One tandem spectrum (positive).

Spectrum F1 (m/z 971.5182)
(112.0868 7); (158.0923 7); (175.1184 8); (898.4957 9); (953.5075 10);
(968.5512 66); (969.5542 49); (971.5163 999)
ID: Mass differences fit H2O to 953.5075. Fragments with one fitting formula: 158.0923 C6H12N3O2+, 112.0868 C5H10N3+. Formula: undetermined. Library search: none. Observed at 499 s.

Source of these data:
Organism or sample type: Pseudoalteromonas
Acquired on: impact II
Sample: material: bacterial culture from coral isolate; extract: dried (lyophilized) material
